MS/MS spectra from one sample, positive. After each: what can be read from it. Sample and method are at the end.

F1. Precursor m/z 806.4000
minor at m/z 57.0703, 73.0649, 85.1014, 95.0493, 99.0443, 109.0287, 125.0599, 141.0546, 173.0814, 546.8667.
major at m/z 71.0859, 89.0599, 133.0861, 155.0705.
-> Tentative composition C34H64NO20+. This ion alone may not settle the call. Retention time: 6.6 min.

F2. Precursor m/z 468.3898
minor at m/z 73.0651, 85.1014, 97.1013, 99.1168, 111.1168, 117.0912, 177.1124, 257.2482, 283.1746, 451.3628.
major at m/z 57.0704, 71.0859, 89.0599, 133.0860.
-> Mass differences fit NH3 to 451.3628. [M+NH4]+ of C24H50O7; a weak lead is Hexaethylene glycol monododecyl ether, CCCCCCCCCCCCOCCOCCOCCOCCOCCOCCO or something close to it. Likely class: Organooxygen compounds. Retention time: 6.6 min.
Structure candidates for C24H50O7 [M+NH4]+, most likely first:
  57% Hexaethylene glycol monododecyl ether, CCCCCCCCCCCCOCCOCCOCCOCCOCCOCCO
  43% none of these

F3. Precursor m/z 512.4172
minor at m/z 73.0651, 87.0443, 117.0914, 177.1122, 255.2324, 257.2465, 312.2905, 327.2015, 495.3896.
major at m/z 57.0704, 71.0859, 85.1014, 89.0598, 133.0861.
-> [M+NH4]+ of C26H54O8; a weak lead is Dodecylheptaglycol, CCCCCCCCCCCCOCCOCCOCCOCCOCCOCCOCCO or something close to it. Likely class: Organooxygen compounds. Retention time: 6.6 min.
Structure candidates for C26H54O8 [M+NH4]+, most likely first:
  53% Dodecylheptaglycol, CCCCCCCCCCCCOCCOCCOCCOCCOCCOCCOCCO
  47% none of these

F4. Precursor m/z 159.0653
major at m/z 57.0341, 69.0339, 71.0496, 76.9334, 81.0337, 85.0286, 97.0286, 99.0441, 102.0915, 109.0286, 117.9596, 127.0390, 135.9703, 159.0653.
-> Mass differences fit CH4O to 127.0390, C2H4O2 to 99.0441. C7H11O4+; most likely C7H10O4 as [M+H]+. No structure assigned. Retention time: 6.6 min.

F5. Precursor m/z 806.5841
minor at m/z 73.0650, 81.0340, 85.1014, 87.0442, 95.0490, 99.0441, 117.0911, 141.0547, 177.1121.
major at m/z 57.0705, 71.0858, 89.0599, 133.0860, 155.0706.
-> [M+NH4]+ of C39H80O15; a weak lead is CCCCCCCCCCCOCCOCCOCCOCCOCCOCCOCCOCCOCCOCCOCCOCCOCCOCCO or something close to it. A better scan would help confirm this. Retention time: 6.6 min.
Structure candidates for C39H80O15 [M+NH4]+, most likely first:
  27% CCCCCCCCCCCOCCOCCOCCOCCOCCOCCOCCOCCOCCOCCOCCOCCOCCOCCO
  73% none of these

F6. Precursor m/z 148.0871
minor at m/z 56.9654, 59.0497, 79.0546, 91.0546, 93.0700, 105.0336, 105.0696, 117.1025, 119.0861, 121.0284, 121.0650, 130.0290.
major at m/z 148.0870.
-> Ion formula C8H10N3+; adduct and structure open. A better scan would help confirm this. Retention time: 6.6 min.

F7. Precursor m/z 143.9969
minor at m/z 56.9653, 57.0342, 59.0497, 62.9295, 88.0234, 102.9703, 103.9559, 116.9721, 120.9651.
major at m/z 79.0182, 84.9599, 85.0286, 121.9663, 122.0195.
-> Small ions: 79.0182 C5H3O+. No confident formula. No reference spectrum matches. Retention time: 6.7 min.

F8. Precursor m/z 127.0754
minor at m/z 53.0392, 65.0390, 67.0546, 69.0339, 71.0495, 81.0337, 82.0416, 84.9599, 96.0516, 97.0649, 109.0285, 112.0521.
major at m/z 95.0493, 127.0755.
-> Mass differences fit CH2O to 97.0649, CH4O to 95.0493, C2H6O to 81.0337, C2H4O2 to 67.0546. C7H11O2+; most likely C7H10O2 as [M+H]+. No structure assigned. Retention time: 6.7 min.

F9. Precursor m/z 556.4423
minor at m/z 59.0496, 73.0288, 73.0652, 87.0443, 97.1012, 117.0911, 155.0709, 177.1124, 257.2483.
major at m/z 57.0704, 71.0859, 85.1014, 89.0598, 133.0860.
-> [M+NH4]+ of C28H58O9; probably Octaethylene glycol monododecyl ether, CCCCCCCCCCCCOCCOCCOCCOCCOCCOCCOCCOCCO or a near isomer. Likely class: Organooxygen compounds. Retention time: 6.7 min.
Structure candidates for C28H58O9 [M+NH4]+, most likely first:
  74% Octaethylene glycol monododecyl ether, CCCCCCCCCCCCOCCOCCOCCOCCOCCOCCOCCOCCO
  26% none of these

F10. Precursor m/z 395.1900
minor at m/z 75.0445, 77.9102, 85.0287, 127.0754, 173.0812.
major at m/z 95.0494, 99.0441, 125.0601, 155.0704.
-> C17H31O10+; most likely C17H30O10 as [M+H]+. No structure assigned. Retention time: 6.7 min.
Structure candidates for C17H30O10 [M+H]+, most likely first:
  10% COCC1OC(OC2C3COC(O3)C(OC)C2OC)C(OC)C(OC)C1O (in silico)
  3% COCC1OC(OC2C3COC(O3)C(O)C2OC)C(OC)C(OC)C1OC (in silico)
  3% COCC1OC(OC2C=C(OC)C(O)OC2CO)C(OC)C(OC)C1OC
  3% COCC1OC(OC2C3COC(O3)C(OC)C2OC)C(O)C(OC)C1OC (in silico)
  81% none of these

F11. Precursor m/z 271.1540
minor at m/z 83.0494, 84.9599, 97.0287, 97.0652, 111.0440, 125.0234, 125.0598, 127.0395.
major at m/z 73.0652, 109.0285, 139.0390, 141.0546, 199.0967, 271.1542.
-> Tentative composition C14H23O5+. The call may need more than this one scan. Retention time: 6.7 min.

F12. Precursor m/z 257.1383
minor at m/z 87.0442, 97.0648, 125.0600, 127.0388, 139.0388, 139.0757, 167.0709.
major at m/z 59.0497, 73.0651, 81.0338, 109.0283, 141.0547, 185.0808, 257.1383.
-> Small ions: 141.0547 C7H9O3+, 73.0651 C4H9O+, 59.0497 C3H7O+. Candidate ion formulas, none certain: C13H21O5+ (95% of fragment height). The first would be C13H20O5 as [M+H]+. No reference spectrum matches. Retention time: 6.7 min.

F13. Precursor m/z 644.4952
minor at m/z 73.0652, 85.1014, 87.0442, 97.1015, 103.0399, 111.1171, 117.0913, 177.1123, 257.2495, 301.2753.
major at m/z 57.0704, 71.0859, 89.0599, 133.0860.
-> [M+NH4]+ of C32H66O11; a weak lead is CCCCCCCCCCCCOCCOCCOCCOCCOCCOCCOCCOCCOCCOCCO or something close to it. Retention time: 6.7 min.
Structure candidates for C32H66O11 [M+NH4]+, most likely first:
  53% CCCCCCCCCCCCOCCOCCOCCOCCOCCOCCOCCOCCOCCOCCO
  47% none of these

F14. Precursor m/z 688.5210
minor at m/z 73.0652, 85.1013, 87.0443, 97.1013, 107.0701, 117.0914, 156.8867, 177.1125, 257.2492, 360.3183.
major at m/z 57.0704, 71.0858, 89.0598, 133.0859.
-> [M+NH4]+ of C34H70O12; a weak lead is CCCCCCCCCCCCOCCOCCOCCOCCOCCOCCOCCOCCOCCOCCOCCO or something close to it. Likely class: Organooxygen compounds. Retention time: 6.7 min.
Structure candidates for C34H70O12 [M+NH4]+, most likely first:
  57% CCCCCCCCCCCCOCCOCCOCCOCCOCCOCCOCCOCCOCCOCCOCCO
  43% none of these

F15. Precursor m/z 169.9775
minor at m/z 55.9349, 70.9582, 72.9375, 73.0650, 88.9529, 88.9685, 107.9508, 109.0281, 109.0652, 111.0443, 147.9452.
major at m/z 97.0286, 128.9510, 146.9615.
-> Probably not a sample metabolite as such: iron adduct ion, FeC4H6N2O2+. Retention time: 6.7 min.

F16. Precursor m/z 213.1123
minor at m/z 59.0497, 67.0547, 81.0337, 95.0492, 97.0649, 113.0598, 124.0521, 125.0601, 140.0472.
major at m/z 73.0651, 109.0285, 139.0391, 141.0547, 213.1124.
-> C11H17O4+; most likely C11H16O4 as [M+H]+. No structure assigned. Retention time: 6.7 min.

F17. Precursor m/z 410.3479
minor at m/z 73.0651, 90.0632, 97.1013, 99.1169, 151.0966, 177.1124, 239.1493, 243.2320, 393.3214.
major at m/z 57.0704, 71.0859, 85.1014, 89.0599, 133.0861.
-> Mass differences fit NH3 to 393.3214. [M+NH4]+ of C21H44O6; a weak lead is 2-[2-[2-[2-(2-undecoxyethoxy)ethoxy]ethoxy]ethoxy]ethanol, CCCCCCCCCCCOCCOCCOCCOCCOCCO or something close to it. Likely class: Organooxygen compounds. Retention time: 6.7 min.
Structure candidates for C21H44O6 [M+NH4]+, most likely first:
  57% 2-[2-[2-[2-(2-undecoxyethoxy)ethoxy]ethoxy]ethoxy]ethanol, CCCCCCCCCCCOCCOCCOCCOCCOCCO
  6% CC(C)CCCCCCCCOCCOCCOCCOCCOCCO
  5% CCCCCCCC(C)CCOCCOCCOCCOCCOCCO
  5% CCC(C)CCCCCCCOCCOCCOCCOCCOCCO
  27% none of these

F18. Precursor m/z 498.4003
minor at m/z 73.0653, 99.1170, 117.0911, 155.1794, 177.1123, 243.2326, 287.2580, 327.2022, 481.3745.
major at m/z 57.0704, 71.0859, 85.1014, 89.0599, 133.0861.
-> [M+NH4]+ of C25H52O8; a weak lead is CCCCCCCCCCCOCCOCCOCCOCCOCCOCCOCCO or something close to it. Likely class: Organooxygen compounds. Retention time: 6.7 min.
Structure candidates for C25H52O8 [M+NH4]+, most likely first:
  54% CCCCCCCCCCCOCCOCCOCCOCCOCCOCCOCCO
  46% none of these

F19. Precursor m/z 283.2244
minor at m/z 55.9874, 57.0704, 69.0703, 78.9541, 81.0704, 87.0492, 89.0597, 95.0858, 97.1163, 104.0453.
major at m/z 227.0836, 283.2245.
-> Tentative composition C15H32NaO3+. This ion alone may not settle the call. Retention time: 6.7 min.

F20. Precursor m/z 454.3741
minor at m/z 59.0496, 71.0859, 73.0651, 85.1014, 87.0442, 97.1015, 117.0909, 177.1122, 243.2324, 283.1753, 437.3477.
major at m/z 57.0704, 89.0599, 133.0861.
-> Mass differences fit NH3 to 437.3477. [M+NH4]+ of C23H48O7; a weak lead is CCCCCCCCCCCOCCOCCOCCOCCOCCOCCO or something close to it. Likely class: Organooxygen compounds. Retention time: 6.8 min.
Structure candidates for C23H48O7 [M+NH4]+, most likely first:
  67% CCCCCCCCCCCOCCOCCOCCOCCOCCOCCO
  33% none of these

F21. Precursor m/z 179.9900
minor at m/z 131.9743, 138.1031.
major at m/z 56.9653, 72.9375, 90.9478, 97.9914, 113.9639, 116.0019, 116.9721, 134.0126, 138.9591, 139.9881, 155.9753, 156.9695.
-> Reads as inorganic or metal-containing ion. Retention time: 6.8 min.

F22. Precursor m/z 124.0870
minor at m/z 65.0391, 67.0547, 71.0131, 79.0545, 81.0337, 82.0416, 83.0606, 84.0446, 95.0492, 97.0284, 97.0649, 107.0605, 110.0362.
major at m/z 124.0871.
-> Mass differences fit NH3 to 107.0605. Ion formula C6H10N3+; adduct and structure open. Retention time: 6.8 min.

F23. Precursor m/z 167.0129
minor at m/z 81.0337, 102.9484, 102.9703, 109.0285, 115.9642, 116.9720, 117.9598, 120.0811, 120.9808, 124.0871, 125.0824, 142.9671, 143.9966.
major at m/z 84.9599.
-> Reads as inorganic or metal-containing ion. Retention time: 6.8 min.

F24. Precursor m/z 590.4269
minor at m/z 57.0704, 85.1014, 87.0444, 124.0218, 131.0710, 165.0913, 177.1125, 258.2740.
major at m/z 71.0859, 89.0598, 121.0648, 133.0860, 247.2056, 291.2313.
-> [M+NH4]+ of C31H56O9; a weak lead is CCCCCCCCCc1ccc(OCCOCCOCCOCCOCCOCCOCCOCCO)cc1 or something close to it. Likely class: Phenol ethers. Retention time: 6.8 min.
Structure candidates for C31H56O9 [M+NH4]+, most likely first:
  42% CCCCCCCCCc1ccc(OCCOCCOCCOCCOCCOCCOCCOCCO)cc1
  7% CCCCCCC(C)(C)c1ccc(OCCOCCOCCOCCOCCOCCOCCOCCO)cc1
  3% CCC(C)CCC(CC)c1ccc(OCCOCCOCCOCCOCCOCCOCCOCCO)cc1
  48% none of these

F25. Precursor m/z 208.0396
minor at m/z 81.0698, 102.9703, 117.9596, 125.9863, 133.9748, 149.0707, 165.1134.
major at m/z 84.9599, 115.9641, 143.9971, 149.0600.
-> Probably not a sample metabolite as such: calcium adduct ion, CaC7H10N3O2+. Retention time: 6.9 min.

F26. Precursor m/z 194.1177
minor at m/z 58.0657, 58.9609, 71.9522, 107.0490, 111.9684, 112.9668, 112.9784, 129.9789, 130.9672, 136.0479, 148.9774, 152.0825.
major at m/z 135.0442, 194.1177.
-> Mass differences fit C3H9N to 135.0442. Tentatively (4-carboxyphenyl)methyl-trimethylazanium, C[N+](C)(C)Cc1ccc(C(=O)O)cc1 (C11H16NO2, [M]+). Retention time: 6.9 min.
Structure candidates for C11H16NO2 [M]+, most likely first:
  52% (4-carboxyphenyl)methyl-trimethylazanium, C[N+](C)(C)Cc1ccc(C(=O)O)cc1
  48% none of these

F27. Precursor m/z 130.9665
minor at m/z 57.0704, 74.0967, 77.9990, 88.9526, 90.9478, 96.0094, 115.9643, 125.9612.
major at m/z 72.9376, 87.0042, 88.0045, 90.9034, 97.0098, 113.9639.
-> Reads as inorganic or metal-containing ion. Retention time: 6.9 min.

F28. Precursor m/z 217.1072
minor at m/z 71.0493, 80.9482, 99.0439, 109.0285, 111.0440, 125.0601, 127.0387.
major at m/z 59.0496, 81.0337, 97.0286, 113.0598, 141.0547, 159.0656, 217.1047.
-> Mass differences fit C6H10O4 to 71.0493. Small ions: 141.0547 C7H9O3+, 97.0286 C5H5O2+, 59.0496 C3H7O+. No confident formula. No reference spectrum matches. Retention time: 6.9 min.

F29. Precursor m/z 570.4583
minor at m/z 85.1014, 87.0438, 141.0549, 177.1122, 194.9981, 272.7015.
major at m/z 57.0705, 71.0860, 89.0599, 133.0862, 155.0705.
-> [M+NH4]+ of C29H60O9; a weak lead is CCCCCCCCCCCCCOCCOCCOCCOCCOCCOCCOCCOCCO or something close to it. Likely class: Organooxygen compounds. Retention time: 6.9 min.
Structure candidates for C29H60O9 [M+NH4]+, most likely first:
  53% CCCCCCCCCCCCCOCCOCCOCCOCCOCCOCCOCCOCCO
  5% CC(C)CCCCCCCCCCOCCOCCOCCOCCOCCOCCOCCOCCO
  4% CCCCCCCCCCCC(C)OCCOCCOCCOCCOCCOCCOCCOCCO
  38% none of these

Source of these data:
Organism: Homo sapiens
MS platform: Q Exactive
Extract: 80% methanol
Time: waking
Material: saliva
Title: SEED - Saliva Dataset
